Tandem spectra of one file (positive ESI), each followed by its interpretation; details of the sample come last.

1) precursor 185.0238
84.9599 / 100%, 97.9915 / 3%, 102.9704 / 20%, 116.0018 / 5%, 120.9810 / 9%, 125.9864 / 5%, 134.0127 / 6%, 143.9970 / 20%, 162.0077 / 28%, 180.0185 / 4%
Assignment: Likely calcium adduct ion: CaC5H9N2O3+. Elutes at 5.8 min.

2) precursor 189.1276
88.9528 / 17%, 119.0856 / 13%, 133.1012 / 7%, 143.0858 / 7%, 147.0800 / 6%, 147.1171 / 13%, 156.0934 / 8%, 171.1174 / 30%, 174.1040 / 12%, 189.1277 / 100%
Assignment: Likely formula C13H16O ([M+H]+, ion C13H17O+). Elutes at 6.1 min.
Peak formulas, by exact mass: 119.0856 C9H11+ (loss of C4H6O) | 133.1012 C10H13+ (loss of C3H4O) | 143.0858 C11H11+ (loss of C2H6O) | 147.0800 C10H11O+ (loss of C3H6) | 147.1171 C11H15+ (loss of C2H2O) | 156.0934 C12H12+• | 171.1174 C13H15+ (loss of H2O) | 174.1040 C12H14O+• | 189.1277 precursor

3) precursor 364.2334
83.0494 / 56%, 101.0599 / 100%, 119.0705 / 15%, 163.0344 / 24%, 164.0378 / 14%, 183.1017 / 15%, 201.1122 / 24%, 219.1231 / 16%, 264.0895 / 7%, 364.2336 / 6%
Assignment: Best ion formula, uncertain: C17H34NO7+. Elutes at 6.1 min.
Peak formulas, by exact mass: 83.0494 C5H7O+ | 101.0599 C5H9O2+ | 119.0705 C5H11O3+ | 183.1017 C10H15O3+ | 201.1122 C10H17O4+ | 219.1231 C10H19O5+ | 364.2336 precursor

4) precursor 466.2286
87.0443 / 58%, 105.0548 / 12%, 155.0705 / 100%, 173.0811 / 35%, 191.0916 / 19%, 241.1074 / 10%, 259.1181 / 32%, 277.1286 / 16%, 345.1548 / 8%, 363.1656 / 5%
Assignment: [M+NH4]+ of C20H32O11; a weak lead is CC(O)CC(=O)OC(C)CC(=O)OC(C)CC(=O)OC(C)CC(=O)OC(C)CC(=O)O or something close to it. Class: Carboxylic acids and derivatives. Elutes at 6.1 min.
Candidates for C20H32O11 [M+NH4]+, with the chance of each: CC(O)CC(=O)OC(C)CC(=O)OC(C)CC(=O)OC(C)CC(=O)OC(C)CC(=O)O: 43% | none of these: 57%
Peak formulas, by exact mass: 87.0443 C4H7O2+ | 105.0548 C4H9O3+ | 155.0705 C8H11O3+ | 173.0811 C8H13O4+ | 191.0916 C8H15O5+ | 241.1074 C12H17O5+ | 259.1181 C12H19O6+ | 277.1286 C12H21O7+ | 345.1548 C16H25O8+ | 363.1656 C16H27O9+

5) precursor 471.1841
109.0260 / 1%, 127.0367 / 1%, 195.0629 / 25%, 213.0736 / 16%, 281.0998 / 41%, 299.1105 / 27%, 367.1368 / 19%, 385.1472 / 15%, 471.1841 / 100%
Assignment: [M+Na]+ of C20H32O11; a weak lead is CC(O)CC(=O)OC(C)CC(=O)OC(C)CC(=O)OC(C)CC(=O)OC(C)CC(=O)O or something close to it. Class: Carboxylic acids and derivatives. Elutes at 6.1 min.
Candidates for C20H32O11 [M+Na]+, with the chance of each: CC(O)CC(=O)OC(C)CC(=O)OC(C)CC(=O)OC(C)CC(=O)OC(C)CC(=O)O: 46% | none of these: 54%
Peak formulas, by exact mass: 195.0629 C8H12NaO4+ | 213.0736 C8H14NaO5+ | 281.0998 C12H18NaO6+ | 299.1105 C12H20NaO7+ | 367.1368 C16H24NaO8+ | 385.1472 C16H26NaO9+ (loss of C4H6O2) | 471.1841 precursor

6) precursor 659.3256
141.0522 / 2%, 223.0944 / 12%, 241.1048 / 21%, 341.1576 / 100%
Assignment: Best ion formula, uncertain: C30H52NaO14+. Elutes at 6.1 min.
Peak formulas, by exact mass: 223.0944 C10H16NaO4+ | 241.1048 C10H18NaO5+ | 341.1576 C15H26NaO7+

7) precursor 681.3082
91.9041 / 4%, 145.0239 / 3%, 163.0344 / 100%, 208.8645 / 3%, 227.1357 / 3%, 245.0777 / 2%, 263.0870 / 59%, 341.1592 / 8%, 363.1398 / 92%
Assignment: Formula candidates: C29H49N2O16+ 0.36. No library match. Elutes at 6.1 min.

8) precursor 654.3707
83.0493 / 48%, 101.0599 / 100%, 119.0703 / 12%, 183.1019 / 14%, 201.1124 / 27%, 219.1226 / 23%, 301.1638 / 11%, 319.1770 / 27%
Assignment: Best ion formula, uncertain: C30H56NO14+. Another ion of the same compound would help confirm this. Elutes at 6.1 min.
Peak formulas, by exact mass: 83.0493 C5H7O+ | 101.0599 C5H9O2+ | 119.0703 C5H11O3+ | 183.1019 C10H15O3+ | 201.1124 C10H17O4+ | 219.1226 C10H19O5+ | 301.1638 C15H25O6+ | 319.1770 C18H25NO4+•

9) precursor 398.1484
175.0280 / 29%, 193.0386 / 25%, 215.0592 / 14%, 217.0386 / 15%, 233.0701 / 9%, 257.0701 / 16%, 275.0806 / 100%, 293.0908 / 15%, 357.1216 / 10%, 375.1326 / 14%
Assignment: Reads as metal adduct ion. Elutes at 6.1 min.

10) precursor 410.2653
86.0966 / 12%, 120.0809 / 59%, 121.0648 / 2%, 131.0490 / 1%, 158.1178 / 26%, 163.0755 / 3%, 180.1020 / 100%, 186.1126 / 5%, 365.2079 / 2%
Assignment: Best ion formula, uncertain: C21H36N3O5+. Elutes at 6.2 min.
Candidates for C21H32N2O5 [M+NH4]+, with the chance of each: COC(=O)C(Cc1ccccc1)NC(=O)C(CC(C)C)NC(=O)OC(C)(C)C: 14% | COC(=O)C(Cc1ccccc1)NC(=O)C(CC(C)C)NC(=O)C(O)C(C)C (in silico): 5% | none of these: 81%
Peak formulas, by exact mass: 86.0966 C5H12N+ | 120.0809 C8H10N+ | 158.1178 C8H16NO2+ | 180.1020 C10H14NO2+ | 186.1126 C9H16NO3+

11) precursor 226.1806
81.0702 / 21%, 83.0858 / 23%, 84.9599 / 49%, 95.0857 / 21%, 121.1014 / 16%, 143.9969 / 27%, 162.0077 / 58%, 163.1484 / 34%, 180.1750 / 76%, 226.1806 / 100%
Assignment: Best ion formula, uncertain: C13H24NO2+. Elutes at 6.3 min.
Peak formulas, by exact mass: 81.0702 C6H9+ | 83.0858 C6H11+ | 95.0857 C7H11+ | 121.1014 C9H13+ | 163.1484 C12H19+ (loss of CH5NO2) | 180.1750 C12H22N+ (loss of CH2O2) | 226.1806 precursor

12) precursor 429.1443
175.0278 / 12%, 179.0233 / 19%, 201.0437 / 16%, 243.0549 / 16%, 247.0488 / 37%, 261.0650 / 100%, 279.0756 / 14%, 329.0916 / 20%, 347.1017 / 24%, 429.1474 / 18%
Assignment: Formula candidates: C17H25N4O7S+ 0.18. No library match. Elutes at 6.4 min.

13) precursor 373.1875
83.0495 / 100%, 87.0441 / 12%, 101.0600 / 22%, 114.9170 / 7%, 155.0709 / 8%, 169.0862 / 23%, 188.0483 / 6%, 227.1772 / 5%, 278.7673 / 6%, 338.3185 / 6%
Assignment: Best ion formula, uncertain: C18H29O8+. Another ion of the same compound would help confirm this. Elutes at 6.4 min.
Peak formulas, by exact mass: 83.0495 C5H7O+ | 87.0441 C4H7O2+ | 101.0600 C5H9O2+ | 155.0709 C8H11O3+ | 169.0862 C9H13O3+

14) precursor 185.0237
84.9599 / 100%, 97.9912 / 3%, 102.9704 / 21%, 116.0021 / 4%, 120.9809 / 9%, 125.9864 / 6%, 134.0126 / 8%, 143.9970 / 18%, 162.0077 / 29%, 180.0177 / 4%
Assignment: Likely calcium adduct ion: CaC5H9N2O3+. Elutes at 6.4 min.

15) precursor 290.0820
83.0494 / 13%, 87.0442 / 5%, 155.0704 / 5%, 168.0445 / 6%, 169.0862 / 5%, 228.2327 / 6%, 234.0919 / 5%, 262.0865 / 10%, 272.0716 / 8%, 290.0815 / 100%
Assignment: Best ion formula, uncertain: C18H12NO3+. Elutes at 6.4 min.

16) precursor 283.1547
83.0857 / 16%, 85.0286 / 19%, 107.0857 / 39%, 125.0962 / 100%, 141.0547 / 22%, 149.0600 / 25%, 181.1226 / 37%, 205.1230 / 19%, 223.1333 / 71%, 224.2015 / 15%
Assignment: Likely formula C15H22O5 ([M+H]+, ion C15H23O5+). Elutes at 6.4 min.
Peak formulas, by exact mass: 83.0857 C6H11+ | 85.0286 C4H5O2+ | 107.0857 C8H11+ | 125.0962 C8H13O+ | 141.0547 C7H9O3+ | 149.0600 C9H9O2+ | 181.1226 C11H17O2+ | 205.1230 C13H17O2+ (loss of C2H6O3) | 223.1333 C13H19O3+ (loss of C2H4O2)

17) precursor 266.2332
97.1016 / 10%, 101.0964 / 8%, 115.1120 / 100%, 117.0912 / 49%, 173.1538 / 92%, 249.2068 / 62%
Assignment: [M+NH4]+ of C13H28O4; probably Tri(propylene glycol) butyl ether, CCCCOCC(C)OCC(C)OCC(C)O or a near isomer. Class: Organooxygen compounds. Elutes at 6.5 min.
Candidates for C13H28O4 [M+NH4]+, with the chance of each: Tri(propylene glycol) butyl ether, CCCCOCC(C)OCC(C)OCC(C)O: 35% | 3-[3-(3-butoxypropoxy)propoxy]propan-1-ol, CCCCOCCCOCCCOCCCO: 8% | none of these: 57%
Peak formulas, by exact mass: 97.1016 C7H13+ | 101.0964 C6H13O+ | 115.1120 C7H15O+ | 117.0912 C6H13O2+ | 173.1538 C10H21O2+ (loss of C3H11NO2) | 249.2068 C13H29O4+ (loss of NH3)

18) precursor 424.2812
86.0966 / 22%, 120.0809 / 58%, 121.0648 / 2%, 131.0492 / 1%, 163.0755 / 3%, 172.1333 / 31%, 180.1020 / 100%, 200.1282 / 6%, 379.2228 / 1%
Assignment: Likely formula C22H34N2O5 ([M+NH4]+, ion C22H38N3O5+). Elutes at 6.7 min.
Peak formulas, by exact mass: 86.0966 C5H12N+ | 120.0809 C8H10N+ | 172.1333 C9H18NO2+ | 180.1020 C10H14NO2+ | 200.1282 C10H18NO3+

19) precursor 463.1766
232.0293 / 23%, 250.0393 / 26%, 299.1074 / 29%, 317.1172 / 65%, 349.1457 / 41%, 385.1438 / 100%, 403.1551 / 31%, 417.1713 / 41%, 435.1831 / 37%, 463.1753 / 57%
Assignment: Neutral losses: CO to 435.1831, CH2O2 to 417.1713, C2H4O2 to 403.1551, C6H10O4 to 317.1172. No confident formula. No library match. Elutes at 6.7 min.

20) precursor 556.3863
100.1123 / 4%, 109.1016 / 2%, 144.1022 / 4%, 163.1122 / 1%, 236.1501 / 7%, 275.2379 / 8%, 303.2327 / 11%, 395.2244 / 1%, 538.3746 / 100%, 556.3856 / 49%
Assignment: Best ion formula, uncertain: C30H54NO8+. Elutes at 6.7 min.
Peak formulas, by exact mass: 100.1123 C6H14N+ | 144.1022 C7H14NO2+ | 236.1501 C10H22NO5+ | 275.2379 C19H31O+ | 303.2327 C20H31O2+ | 538.3746 C30H52NO7+ (loss of H2O) | 556.3856 precursor

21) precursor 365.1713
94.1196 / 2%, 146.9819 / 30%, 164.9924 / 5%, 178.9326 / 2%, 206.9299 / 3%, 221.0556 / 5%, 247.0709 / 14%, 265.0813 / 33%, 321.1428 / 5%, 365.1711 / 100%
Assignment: [M+Na]+ of C14H31O7P; a weak lead is bis(2-butoxyethyl) 2-hydroxyethyl phosphate, CCCCOCCOP(=O)(OCCO)OCCOCCCC or something close to it. Class: Organic phosphoric acids and derivatives. Elutes at 6.8 min.
Candidates for C14H31O7P [M+Na]+, with the chance of each: bis(2-butoxyethyl) 2-hydroxyethyl phosphate, CCCCOCCOP(=O)(OCCO)OCCOCCCC: 43% | none of these: 57%
Peak formulas, by exact mass: 146.9819 C2H5NaO4P+ | 164.9924 C2H7NaO5P+ | 221.0556 C6H15NaO5P+ | 247.0709 C8H17NaO5P+ | 265.0813 C8H19NaO6P+ | 321.1428 C12H27NaO6P+ (loss of C2H4O) | 365.1711 precursor

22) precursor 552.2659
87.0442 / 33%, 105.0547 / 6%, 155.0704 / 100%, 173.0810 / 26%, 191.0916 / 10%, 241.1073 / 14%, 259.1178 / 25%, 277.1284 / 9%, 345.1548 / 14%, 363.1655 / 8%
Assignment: [M+NH4]+ of C24H38O13; a weak lead is CC(O)CC(=O)OC(C)CC(=O)OC(C)CC(=O)OC(C)CC(=O)OC(C)CC(=O)OC(C)CC(=O)O or something close to it. Class: Carboxylic acids and derivatives. Elutes at 6.8 min.
Candidates for C24H38O13 [M+NH4]+, with the chance of each: CC(O)CC(=O)OC(C)CC(=O)OC(C)CC(=O)OC(C)CC(=O)OC(C)CC(=O)OC(C)CC(=O)O: 45% | none of these: 55%
Peak formulas, by exact mass: 87.0442 C4H7O2+ | 105.0547 C4H9O3+ | 155.0704 C8H11O3+ | 173.0810 C8H13O4+ | 191.0916 C8H15O5+ | 241.1073 C12H17O5+ | 259.1178 C12H19O6+ | 277.1284 C12H21O7+ | 345.1548 C16H25O8+ | 363.1655 C16H27O9+

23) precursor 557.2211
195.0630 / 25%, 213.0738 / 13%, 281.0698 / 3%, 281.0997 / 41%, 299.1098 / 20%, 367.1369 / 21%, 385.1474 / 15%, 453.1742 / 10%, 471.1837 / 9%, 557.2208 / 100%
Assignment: [M+Na]+ of C24H38O13; a weak lead is CC(O)CC(=O)OC(C)CC(=O)OC(C)CC(=O)OC(C)CC(=O)OC(C)CC(=O)OC(C)CC(=O)O or something close to it. Class: Carboxylic acids and derivatives. Elutes at 6.8 min.
Candidates for C24H38O13 [M+Na]+, with the chance of each: CC(O)CC(=O)OC(C)CC(=O)OC(C)CC(=O)OC(C)CC(=O)OC(C)CC(=O)OC(C)CC(=O)O: 47% | none of these: 53%
Peak formulas, by exact mass: 195.0630 C8H12NaO4+ | 213.0738 C8H14NaO5+ | 281.0997 C12H18NaO6+ | 299.1098 C12H20NaO7+ | 367.1369 C16H24NaO8+ | 385.1474 C16H26NaO9+ | 471.1837 C20H32NaO11+ (loss of C4H6O2) | 557.2208 precursor

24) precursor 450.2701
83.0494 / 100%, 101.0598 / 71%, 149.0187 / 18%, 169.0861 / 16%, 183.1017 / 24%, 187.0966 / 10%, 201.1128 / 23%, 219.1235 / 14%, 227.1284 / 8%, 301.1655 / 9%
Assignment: Likely formula C21H36O9 ([M+NH4]+, ion C21H40NO9+). Elutes at 6.9 min.
Peak formulas, by exact mass: 83.0494 C5H7O+ | 101.0598 C5H9O2+ | 169.0861 C9H13O3+ | 183.1017 C10H15O3+ | 187.0966 C9H15O4+ | 201.1128 C10H17O4+ | 219.1235 C10H19O5+ | 227.1284 C12H19O4+ | 301.1655 C15H25O6+

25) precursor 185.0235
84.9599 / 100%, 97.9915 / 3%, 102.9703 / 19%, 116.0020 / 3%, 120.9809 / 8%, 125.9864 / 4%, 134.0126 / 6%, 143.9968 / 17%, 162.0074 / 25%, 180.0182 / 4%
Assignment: Likely calcium adduct ion: CaC5H9N2O3+. Elutes at 6.9 min.

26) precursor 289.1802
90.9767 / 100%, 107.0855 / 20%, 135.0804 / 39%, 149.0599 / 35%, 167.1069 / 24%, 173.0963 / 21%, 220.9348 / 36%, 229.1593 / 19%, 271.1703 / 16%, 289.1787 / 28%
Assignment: Likely formula C18H24O3 ([M+H]+, ion C18H25O3+). Elutes at 7.0 min.
Peak formulas, by exact mass: 107.0855 C8H11+ | 135.0804 C9H11O+ | 149.0599 C9H9O2+ | 167.1069 C10H15O2+ | 173.0963 C12H13O+ | 229.1593 C16H21O+ (loss of C2H4O2) | 271.1703 C18H23O2+ (loss of H2O) | 289.1787 precursor

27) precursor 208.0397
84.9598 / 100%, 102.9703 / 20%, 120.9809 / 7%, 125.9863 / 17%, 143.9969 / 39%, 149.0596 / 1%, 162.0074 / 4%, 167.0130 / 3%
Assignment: Likely calcium adduct ion: CaC7H10N3O2+. Elutes at 7.0 min.

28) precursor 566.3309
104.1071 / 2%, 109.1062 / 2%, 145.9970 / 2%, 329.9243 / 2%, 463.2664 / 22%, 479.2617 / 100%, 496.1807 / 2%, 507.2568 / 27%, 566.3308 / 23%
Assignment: Neutral losses: C3H9N to 507.2568. Formula candidates: C28H49NNaO9+ 0.20. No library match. Elutes at 7.2 min.

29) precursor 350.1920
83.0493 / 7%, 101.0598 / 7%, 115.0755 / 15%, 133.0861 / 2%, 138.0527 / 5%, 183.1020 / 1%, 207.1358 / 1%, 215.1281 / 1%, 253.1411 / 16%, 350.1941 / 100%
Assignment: Small ions: 133.0861 C6H13O3+, 115.0755 C6H11O2+, 101.0598 C5H9O2+, 83.0493 C5H7O+. No confident formula. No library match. Elutes at 7.2 min.

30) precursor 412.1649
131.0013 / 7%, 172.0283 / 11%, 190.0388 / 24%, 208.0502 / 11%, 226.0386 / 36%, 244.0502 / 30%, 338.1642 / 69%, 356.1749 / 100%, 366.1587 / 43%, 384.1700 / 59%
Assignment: Neutral losses: CO to 384.1700, CH2O2 to 366.1587, C2H2O3 to 338.1642. No confident formula. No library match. Elutes at 7.2 min.

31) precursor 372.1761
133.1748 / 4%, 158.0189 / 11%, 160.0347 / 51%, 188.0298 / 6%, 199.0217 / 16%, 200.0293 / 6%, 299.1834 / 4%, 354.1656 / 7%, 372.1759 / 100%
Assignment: Neutral losses: H2O to 354.1656. Formula candidates: C18H31NO3PS+ 0.50. The first would be C18H30NO3PS as [M+H]+. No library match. Elutes at 7.2 min.

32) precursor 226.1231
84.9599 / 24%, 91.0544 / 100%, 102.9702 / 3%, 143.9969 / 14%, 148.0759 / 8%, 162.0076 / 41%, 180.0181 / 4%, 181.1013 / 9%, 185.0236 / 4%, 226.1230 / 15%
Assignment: Best ion formula, uncertain: C15H16NO+. Elutes at 7.4 min.
Peak formulas, by exact mass: 91.0544 C7H7+ | 148.0759 C9H10NO+ (loss of C6H6) | 181.1013 C14H13+ (loss of CH3NO) | 226.1230 precursor

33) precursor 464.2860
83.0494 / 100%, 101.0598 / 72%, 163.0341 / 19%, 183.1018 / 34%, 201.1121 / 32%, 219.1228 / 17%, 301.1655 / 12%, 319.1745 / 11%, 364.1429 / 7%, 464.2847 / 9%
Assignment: Likely formula C22H38O9 ([M+NH4]+, ion C22H42NO9+). Elutes at 7.4 min.
Peak formulas, by exact mass: 83.0494 C5H7O+ | 101.0598 C5H9O2+ | 183.1018 C10H15O3+ | 201.1121 C10H17O4+ | 219.1228 C10H19O5+ | 301.1655 C15H25O6+ | 319.1745 C15H27O7+ | 464.2847 precursor

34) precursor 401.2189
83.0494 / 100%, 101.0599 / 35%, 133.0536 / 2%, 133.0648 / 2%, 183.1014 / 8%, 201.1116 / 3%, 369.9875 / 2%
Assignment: Small ions: 101.0599 C5H9O2+, 83.0494 C5H7O+. Formula candidates: C20H33O8+ 0.22. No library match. Elutes at 7.4 min.

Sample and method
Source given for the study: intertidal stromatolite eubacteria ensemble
Instrument: Q Exactive
Preparation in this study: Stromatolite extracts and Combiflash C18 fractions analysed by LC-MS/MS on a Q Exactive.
Flag: 7
Setting: intertidal pool
Material: stromatolite
Title: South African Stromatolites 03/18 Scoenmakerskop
